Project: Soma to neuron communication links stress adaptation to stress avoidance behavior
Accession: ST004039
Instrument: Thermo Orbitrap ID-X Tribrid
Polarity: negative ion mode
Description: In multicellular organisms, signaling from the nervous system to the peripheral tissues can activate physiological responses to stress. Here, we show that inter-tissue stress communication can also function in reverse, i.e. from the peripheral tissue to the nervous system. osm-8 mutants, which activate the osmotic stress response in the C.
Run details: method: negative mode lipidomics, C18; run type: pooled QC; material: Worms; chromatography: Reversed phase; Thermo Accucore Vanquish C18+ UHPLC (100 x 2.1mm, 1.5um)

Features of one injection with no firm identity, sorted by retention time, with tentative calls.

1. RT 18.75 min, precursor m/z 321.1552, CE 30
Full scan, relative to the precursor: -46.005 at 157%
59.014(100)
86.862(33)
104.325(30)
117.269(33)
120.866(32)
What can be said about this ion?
Best ion formula, uncertain: C14H25O8-. Much of the strong signal is not assigned to this ion.

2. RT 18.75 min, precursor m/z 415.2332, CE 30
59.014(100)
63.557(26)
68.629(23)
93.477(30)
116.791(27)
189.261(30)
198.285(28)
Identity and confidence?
Composition C21H35O8-; not identified further. This scan alone may not settle the call. Much of the strong signal is not assigned to this ion. The spectrum may be mixed.

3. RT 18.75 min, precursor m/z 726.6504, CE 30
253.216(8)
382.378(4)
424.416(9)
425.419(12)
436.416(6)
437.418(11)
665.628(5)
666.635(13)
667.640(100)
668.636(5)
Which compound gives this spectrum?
Formula candidates: C46H84N3O3- (48% of fragment height).

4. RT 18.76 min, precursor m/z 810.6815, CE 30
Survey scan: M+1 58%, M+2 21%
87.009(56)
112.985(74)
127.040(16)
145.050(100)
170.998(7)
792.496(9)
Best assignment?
Unknown.

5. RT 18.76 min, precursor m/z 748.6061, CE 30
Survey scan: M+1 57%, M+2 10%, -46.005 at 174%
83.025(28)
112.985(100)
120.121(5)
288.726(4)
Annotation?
Best ion formula, uncertain: C43H83NNaO7-. This ion alone may not settle the call. Estimated probability 0.82.

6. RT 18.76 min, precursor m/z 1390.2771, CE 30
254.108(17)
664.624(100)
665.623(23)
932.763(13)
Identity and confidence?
Best ion formula, uncertain: C86H169N2O10-. This ion alone may not settle the call. Much of the strong signal is not assigned to this ion.

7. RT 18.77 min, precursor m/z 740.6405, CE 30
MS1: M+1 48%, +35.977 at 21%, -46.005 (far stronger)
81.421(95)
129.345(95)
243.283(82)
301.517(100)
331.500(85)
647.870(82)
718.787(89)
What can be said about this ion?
Best ion formula, uncertain: C44H86NO7-. This ion alone may not settle the call. Much of the strong signal is not assigned to this ion.

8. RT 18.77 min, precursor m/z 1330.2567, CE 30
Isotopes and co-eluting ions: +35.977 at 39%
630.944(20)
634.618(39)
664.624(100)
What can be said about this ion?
Best ion formula, uncertain: C84H165N2O8-. This ion alone may not settle the call. Much of the strong signal is not assigned to this ion.

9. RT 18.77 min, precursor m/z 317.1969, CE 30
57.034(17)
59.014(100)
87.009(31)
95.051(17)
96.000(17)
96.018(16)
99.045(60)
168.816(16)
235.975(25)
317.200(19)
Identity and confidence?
Best ion formula, uncertain: C16H29O6-. Estimated probability 0.61. The spectrum may be mixed.

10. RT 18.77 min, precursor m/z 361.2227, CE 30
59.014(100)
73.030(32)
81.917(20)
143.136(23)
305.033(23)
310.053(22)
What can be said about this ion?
Best ion formula, uncertain: C18H33O7-. Estimated probability 0.75. The spectrum may be mixed.

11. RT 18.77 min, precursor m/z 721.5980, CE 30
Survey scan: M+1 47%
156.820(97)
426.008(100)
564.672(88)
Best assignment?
Best ion formula, uncertain: C44H81O7-. This scan alone may not settle the call. Much of the strong signal is not assigned to this ion.

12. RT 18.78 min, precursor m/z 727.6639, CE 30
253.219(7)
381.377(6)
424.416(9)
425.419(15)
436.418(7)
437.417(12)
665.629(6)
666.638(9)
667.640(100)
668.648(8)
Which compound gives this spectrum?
Composition C44H88NO6-; not identified further. What was isolated is the M+1 isotope of that ion. The spectrum may be mixed.

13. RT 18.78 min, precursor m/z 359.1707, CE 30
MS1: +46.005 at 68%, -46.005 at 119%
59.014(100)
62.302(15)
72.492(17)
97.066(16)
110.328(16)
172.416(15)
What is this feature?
Composition C17H27O8-; not identified further. Estimated probability 0.92.

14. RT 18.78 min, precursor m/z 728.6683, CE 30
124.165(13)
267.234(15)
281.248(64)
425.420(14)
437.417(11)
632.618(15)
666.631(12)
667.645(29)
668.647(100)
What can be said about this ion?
Neutral losses: C2H4O2 to 668.647. Formula candidates: C44H91NO4P- (55% of fragment height). The spectrum may be mixed.

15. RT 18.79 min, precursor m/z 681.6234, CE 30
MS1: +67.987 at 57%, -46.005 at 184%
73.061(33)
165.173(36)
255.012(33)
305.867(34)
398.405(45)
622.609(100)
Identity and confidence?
Best ion formula, uncertain: C42H82NO5-. What was isolated is the M+1 isotope of that ion.
